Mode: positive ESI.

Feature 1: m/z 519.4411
519.441 (100) (C33H59O4+ (precursor)),
95.086 (90) (C7H11+),
81.070 (74) (C6H9+),
109.102 (63) (C8H13+),
67.055 (52) (C5H7+),
57.071 (51) (C4H9+),
83.086 (39) (C6H11+),
69.071 (38) (C5H9+),
121.101 (37) (C9H13+),
71.086 (33) (C5H11+),
97.102 (32) (C7H13+),
123.117 (27) (C9H15+),
85.102 (25) (C6H13+),
183.174 (23) (C12H23O+)
Ion formula probably C33H59O4+. Likely class: Glycerolipids. Elutes at 13.6 min.

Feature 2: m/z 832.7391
535.471 (100),
95.086 (87) (C7H11+),
561.485 (84),
81.070 (77) (C6H9+),
573.488 (64) (C37H65O4+),
67.055 (48) (C5H7+),
109.101 (43) (C8H13+),
69.070 (40) (C5H9+),
83.086 (38) (C6H11+),
71.086 (29) (C5H11+),
121.101 (29) (C9H13+),
123.117 (23) (C9H15+),
135.117 (21) (C10H15+),
547.469 (21)
Ion formula C52H98NO6+; adduct and structure open. Likely class: Glycerolipids. Elutes at 13.8 min.

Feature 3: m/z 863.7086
863.710 (100) (C54H96NaO6+ (precursor)),
583.470 (15) (C36H64NaO4+),
81.071 (9) (C6H9+),
95.086 (9) (C7H11+),
561.492 (9) (C36H65O4+),
621.483 (8),
67.055 (6) (C5H7+),
109.101 (5) (C8H13+),
599.505 (4),
83.086 (4) (C6H11+),
302.210 (4),
60.996 (4),
69.071 (3) (C5H9+),
123.117 (3) (C9H15+)
Ion C54H96NaO6+, likely [M+Na]+ of C54H96O6; structure open. Likely class: Glycerolipids. Elutes at 13.9 min.

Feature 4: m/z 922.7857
601.516 (100),
81.070 (97) (C6H9+),
95.086 (90) (C7H11+),
67.055 (83) (C5H7+),
575.500 (58),
214.858 (43),
109.101 (42) (C8H13+),
214.839 (38),
91.054 (36) (C7H7+),
83.086 (35) (C6H11+),
119.086 (35) (C9H11+),
649.519 (34),
135.117 (34) (C10H15+),
105.070 (34) (C8H9+)
Ion formula C59H104NO6+; adduct and structure open. Likely class: Glycerolipids. Elutes at 14.0 min.

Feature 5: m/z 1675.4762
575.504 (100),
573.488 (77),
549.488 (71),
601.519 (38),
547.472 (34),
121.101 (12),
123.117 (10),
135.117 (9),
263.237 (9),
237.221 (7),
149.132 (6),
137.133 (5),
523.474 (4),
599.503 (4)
Ion formula C106H196NO12+; adduct and structure open. Another ion of the same compound would help confirm this. Much of the strong signal is not assigned to this ion. Elutes at 14.0 min.

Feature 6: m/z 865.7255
865.726 (100) (C54H98NaO6+ (precursor)),
109.101 (8) (C8H13+),
585.487 (8) (C36H66NaO4+),
95.086 (7) (C7H11+),
583.474 (7) (C38H63O4+),
609.482 (7),
67.055 (6) (C5H7+),
81.070 (5) (C6H9+),
597.487 (5) (C37H66NaO4+),
563.504 (4),
587.507 (4) (C38H67O4+),
623.496 (4),
69.070 (3) (C5H9+),
83.086 (3) (C6H11+)
Ion formula probably C54H98NaO6+. Elutes at 14.3 min.

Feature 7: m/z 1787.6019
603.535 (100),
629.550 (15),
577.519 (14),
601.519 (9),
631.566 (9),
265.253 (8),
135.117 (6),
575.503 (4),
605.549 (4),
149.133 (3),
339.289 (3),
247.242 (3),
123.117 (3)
Ion formula probably C114H212NO12+. Another ion of the same compound would help confirm this. Much of the strong signal is not assigned to this ion. Elutes at 14.7 min.

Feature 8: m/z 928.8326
629.548 (100),
631.563 (83),
81.071 (74) (C6H9+),
95.086 (67) (C7H11+),
67.055 (52) (C5H7+),
109.102 (46) (C8H13+),
69.071 (40) (C5H9+),
601.517 (39),
627.535 (37) (C41H71O4+),
97.102 (32) (C7H13+),
135.117 (31) (C10H15+),
121.101 (31) (C9H13+),
214.845 (30),
605.549 (28)
Ion formula C59H110NO6+; adduct and structure open. Likely class: Glycerolipids. Elutes at 14.8 min.

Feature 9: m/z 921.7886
921.788 (100) (C58H106NaO6+ (precursor)),
88.113 (10),
214.850 (7),
639.536 (7),
81.070 (5) (C6H9+),
623.504 (5) (C39H68NaO4+),
95.086 (4) (C7H11+),
109.102 (4) (C8H13+),
617.548 (4),
214.873 (3),
67.055 (3) (C5H7+),
83.086 (3) (C6H11+),
641.551 (3),
69.070 (3) (C5H9+)
Ion formula C58H106NaO6+; adduct and structure open. Likely class: Glycerolipids. Another ion of the same compound would help confirm this. Elutes at 14.9 min.

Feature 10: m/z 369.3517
369.351 (100) (C27H45+ (precursor)),
147.117 (28) (C11H15+),
161.132 (20) (C12H17+),
135.117 (18) (C10H15+),
109.102 (15) (C8H13+),
95.086 (14) (C7H11+),
175.149 (10) (C13H19+),
81.070 (10) (C6H9+),
149.133 (9) (C11H17+),
243.210 (8),
133.101 (8) (C10H13+),
215.179 (7) (C16H23+),
123.117 (7) (C9H15+),
121.102 (6) (C9H13+)
Tentatively Cholesterol, CC(C)CCCC(C)C1CCC2C3CC=C4CC(O)CCC4(C)C3CCC12C (C27H46O, [M+H-H2O]+). Likely class: Steroids and steroid derivatives. Elutes at 14.9 min.
Possible structures for C27H46O [M+H-H2O]+ (probability): 0.60 Cholesterol, CC(C)CCCC(C)C1CCC2C3CC=C4CC(O)CCC4(C)C3CCC12C | 0.40 something else

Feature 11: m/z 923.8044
923.805 (100) (C58H108NaO6+ (precursor)),
641.547 (7),
81.071 (6) (C6H9+),
214.886 (6),
214.865 (6),
95.086 (6) (C7H11+),
619.564 (6) (C38H76NaO4+),
625.517 (5) (C39H70NaO4+),
83.086 (3) (C6H11+),
88.113 (3),
109.102 (3) (C8H13+),
69.071 (3) (C5H9+),
71.086 (3) (C5H11+),
121.102 (2) (C9H13+)
Ion formula C58H108NaO6+; adduct and structure open. Likely class: Glycerolipids. Another ion of the same compound would help confirm this. Elutes at 15.2 min.

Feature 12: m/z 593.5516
593.551 (100) (C38H73O4+ (precursor)),
57.071 (83) (C4H9+),
71.086 (69) (C5H11+),
95.086 (61) (C7H11+),
85.102 (47) (C6H13+),
81.070 (36) (C6H9+),
83.086 (30) (C6H11+),
109.102 (25) (C8H13+),
97.102 (24) (C7H13+),
69.071 (18) (C5H9+),
67.055 (16) (C5H7+),
123.117 (15) (C9H15+),
55.055 (11) (C4H7+),
111.117 (8) (C8H15+)
Ion formula probably C38H73O4+. Likely class: Glycerolipids. Elutes at 15.2 min.

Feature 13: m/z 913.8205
913.820 (100) (C57H110NaO6+ (precursor)),
629.547 (12),
607.568 (10),
71.086 (7) (C5H11+),
657.580 (6) (C41H78NaO4+),
95.086 (5) (C7H11+),
601.517 (5) (C37H70NaO4+),
635.598 (5),
85.102 (4) (C6H13+),
81.070 (4) (C6H9+),
83.086 (4) (C6H11+),
109.101 (3) (C8H13+),
97.101 (3) (C7H13+),
573.486 (3) (C35H66NaO4+)
Ion formula C57H110NaO6+; adduct and structure open. Likely class: Glycerolipids. Elutes at 15.7 min.

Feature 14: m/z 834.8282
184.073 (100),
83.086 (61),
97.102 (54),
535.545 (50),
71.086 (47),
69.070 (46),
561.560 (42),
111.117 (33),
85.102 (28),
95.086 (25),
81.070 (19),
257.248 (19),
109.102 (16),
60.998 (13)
Fragments with one fitting formula: 111.117 C8H15+, 109.102 C8H13+, 97.102 C7H13+, 95.086 C7H11+, 85.102 C6H13+, 83.086 C6H11+, 81.070 C6H9+, 71.086 C5H11+, 69.070 C5H9+. Elutes at 15.8 min.

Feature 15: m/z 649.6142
649.613 (100) (C42H81O4+ (precursor)),
57.071 (79) (C4H9+),
71.086 (74) (C5H11+),
95.086 (51) (C7H11+),
85.102 (48) (C6H13+),
81.070 (35) (C6H9+),
109.102 (31) (C8H13+),
83.086 (27) (C6H11+),
97.102 (24) (C7H13+),
67.055 (19) (C5H7+),
69.071 (18) (C5H9+),
123.117 (14) (C9H15+),
111.117 (9) (C8H15+),
55.055 (8) (C4H7+)
Ion formula probably C42H81O4+. Elutes at 15.9 min.

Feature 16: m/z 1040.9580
743.690 (100),
741.676 (78) (C49H89O4+),
601.519 (75) (C39H69O4+),
81.070 (64) (C6H9+),
95.086 (62) (C7H11+),
109.102 (40) (C8H13+),
97.102 (39) (C7H13+),
83.086 (37) (C6H11+),
657.581 (34),
123.117 (24) (C9H15+),
685.617 (24) (C45H81O4+),
121.101 (20) (C9H13+),
263.237 (19),
135.117 (18) (C10H15+)
Ion formula C67H126NO6+; adduct and structure open. Likely class: Glycerolipids. Elutes at 15.9 min.

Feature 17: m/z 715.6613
715.662 (100) (C47H87O4+ (precursor)),
95.086 (75) (C7H11+),
81.070 (74) (C6H9+),
67.055 (53) (C5H7+),
57.071 (50) (C4H9+),
109.102 (49) (C8H13+),
83.086 (40) (C6H11+),
71.086 (38) (C5H11+),
69.071 (33) (C5H9+),
97.102 (32) (C7H13+),
85.102 (30) (C6H13+),
123.117 (25) (C9H15+),
55.055 (18) (C4H7+),
111.117 (17) (C8H15+)
Ion C47H87O4+, likely [M+H-H2O]+ of C47H88O5; structure open. Likely class: Glycerolipids. Elutes at 16.0 min.

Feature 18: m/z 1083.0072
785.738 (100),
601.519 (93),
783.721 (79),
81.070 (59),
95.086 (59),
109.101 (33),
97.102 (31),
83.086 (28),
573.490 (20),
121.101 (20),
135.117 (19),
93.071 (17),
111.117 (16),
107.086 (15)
Fragments with one fitting formula: 121.101 C9H13+, 111.117 C8H15+, 109.101 C8H13+, 107.086 C8H11+, 97.102 C7H13+, 95.086 C7H11+, 93.071 C7H9+, 83.086 C6H11+, 81.070 C6H9+. Elutes at 16.5 min.

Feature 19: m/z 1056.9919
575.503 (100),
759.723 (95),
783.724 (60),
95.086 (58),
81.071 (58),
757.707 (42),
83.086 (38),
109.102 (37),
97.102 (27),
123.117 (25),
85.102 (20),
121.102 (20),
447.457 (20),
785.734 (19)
Fragments with one fitting formula: 123.117 C9H15+, 121.102 C9H13+, 109.102 C8H13+, 97.102 C7H13+, 95.086 C7H11+, 85.102 C6H13+, 83.086 C6H11+, 81.071 C6H9+. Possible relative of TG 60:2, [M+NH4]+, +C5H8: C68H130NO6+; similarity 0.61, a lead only. Elutes at 16.5 min.

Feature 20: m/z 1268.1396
1268.143 (100) (C90H148NaO+ (precursor)),
95.086 (7) (C7H11+),
109.101 (5) (C8H13+),
123.117 (4) (C9H15+),
107.086 (3) (C8H11+),
110.105 (3),
135.117 (2) (C10H15+),
149.133 (2) (C11H17+),
121.102 (2) (C9H13+),
93.070 (2) (C7H9+),
659.680 (2),
186.103 (2) (C11H15NaO+•)
Ion formula probably C90H148NaO+. Another ion of the same compound would help confirm this. Elutes at 16.5 min.

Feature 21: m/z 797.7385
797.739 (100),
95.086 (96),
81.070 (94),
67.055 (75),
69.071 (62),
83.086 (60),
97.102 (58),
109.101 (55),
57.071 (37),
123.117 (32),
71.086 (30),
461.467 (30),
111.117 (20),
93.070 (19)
Fragments with one fitting formula: 123.117 C9H15+, 111.117 C8H15+, 109.101 C8H13+, 97.102 C7H13+, 95.086 C7H11+, 93.070 C7H9+, 83.086 C6H11+, 81.070 C6H9+, 71.086 C5H11+, 69.071 C5H9+, 67.055 C5H7+, 57.071 C4H9+. Elutes at 16.7 min.

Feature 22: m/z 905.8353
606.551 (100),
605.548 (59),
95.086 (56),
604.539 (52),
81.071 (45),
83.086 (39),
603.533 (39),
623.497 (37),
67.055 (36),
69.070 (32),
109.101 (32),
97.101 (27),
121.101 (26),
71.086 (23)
Fragments with one fitting formula: 121.101 C9H13+, 109.101 C8H13+, 97.101 C7H13+, 95.086 C7H11+, 83.086 C6H11+, 81.071 C6H9+, 71.086 C5H11+, 69.070 C5H9+, 67.055 C5H7+. Elutes at 16.7 min.

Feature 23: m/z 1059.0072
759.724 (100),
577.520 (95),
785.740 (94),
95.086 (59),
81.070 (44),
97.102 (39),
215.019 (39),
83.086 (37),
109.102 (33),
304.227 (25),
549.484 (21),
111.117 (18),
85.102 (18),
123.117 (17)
Fragments with one fitting formula: 123.117 C9H15+, 111.117 C8H15+, 109.102 C8H13+, 97.102 C7H13+, 95.086 C7H11+, 85.102 C6H13+, 83.086 C6H11+, 81.070 C6H9+. Elutes at 16.9 min.

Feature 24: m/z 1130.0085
1130.007 (100) (C73H134NaO6+ (precursor)),
623.501 (7) (C39H68NaO4+),
847.753 (7) (C55H100NaO4+),
849.764 (5),
95.086 (4) (C7H11+),
81.070 (4) (C6H9+),
601.515 (3),
825.766 (3),
97.102 (2) (C7H13+),
109.102 (2) (C8H13+),
827.786 (2),
713.397 (2),
123.117 (2) (C9H15+),
83.086 (1) (C6H11+)
Ion formula probably C73H134NaO6+. Elutes at 17.1 min.

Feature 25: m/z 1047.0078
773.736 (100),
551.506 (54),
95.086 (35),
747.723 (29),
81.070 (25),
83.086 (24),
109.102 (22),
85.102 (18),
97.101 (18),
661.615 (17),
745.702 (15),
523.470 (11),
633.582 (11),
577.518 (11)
Fragments with one fitting formula: 109.102 C8H13+, 97.101 C7H13+, 95.086 C7H11+, 85.102 C6H13+, 83.086 C6H11+, 81.070 C6H9+. Elutes at 17.2 min.

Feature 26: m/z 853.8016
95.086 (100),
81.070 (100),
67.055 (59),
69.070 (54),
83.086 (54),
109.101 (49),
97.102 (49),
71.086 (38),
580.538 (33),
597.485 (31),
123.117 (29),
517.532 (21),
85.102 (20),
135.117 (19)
Fragments with one fitting formula: 123.117 C9H15+, 109.101 C8H13+, 97.102 C7H13+, 95.086 C7H11+, 85.102 C6H13+, 83.086 C6H11+, 81.070 C6H9+, 71.086 C5H11+, 69.070 C5H9+, 67.055 C5H7+. Elutes at 17.2 min.

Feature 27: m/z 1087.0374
304.227 (100),
577.519 (65),
787.754 (61) (C52H99O4+),
813.769 (57),
126.055 (48),
96.045 (48),
209.190 (28) (C14H25O+),
334.237 (28),
83.086 (25) (C6H11+),
95.086 (25) (C7H11+),
450.225 (24),
97.102 (22) (C7H13+),
109.101 (21) (C8H13+),
81.070 (19) (C6H9+)
Ion formula C70H136NO6+; adduct and structure open. Likely class: Glycerolipids. Elutes at 17.3 min.

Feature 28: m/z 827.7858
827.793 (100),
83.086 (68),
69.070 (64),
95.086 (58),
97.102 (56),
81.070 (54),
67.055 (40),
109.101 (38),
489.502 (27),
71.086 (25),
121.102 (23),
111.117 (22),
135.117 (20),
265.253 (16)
Fragments with one fitting formula: 135.117 C10H15+, 121.102 C9H13+, 111.117 C8H15+, 109.101 C8H13+, 97.102 C7H13+, 95.086 C7H11+, 83.086 C6H11+, 81.070 C6H9+, 71.086 C5H11+, 69.070 C5H9+, 67.055 C5H7+. Elutes at 17.5 min.

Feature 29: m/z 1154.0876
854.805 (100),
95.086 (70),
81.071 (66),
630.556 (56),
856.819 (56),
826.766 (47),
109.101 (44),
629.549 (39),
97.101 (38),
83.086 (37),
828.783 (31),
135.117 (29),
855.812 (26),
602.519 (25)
Fragments with one fitting formula: 135.117 C10H15+, 109.101 C8H13+, 97.101 C7H13+, 95.086 C7H11+, 83.086 C6H11+, 81.071 C6H9+. Elutes at 17.6 min.

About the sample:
Organism: Mus musculus
MS platform: Thermo Q Exactive HF-X Orbitrap
Preparation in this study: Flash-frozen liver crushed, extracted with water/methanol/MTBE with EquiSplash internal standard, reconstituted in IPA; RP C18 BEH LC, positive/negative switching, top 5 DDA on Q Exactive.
Material: liver
Genotype: p53 K316P mutant
Extract: water/methanol/MTBE liquid-liquid partition
Strain: C57BL/6J
Method: reversed phase C18 lipidomics, positive/negative switching
Title: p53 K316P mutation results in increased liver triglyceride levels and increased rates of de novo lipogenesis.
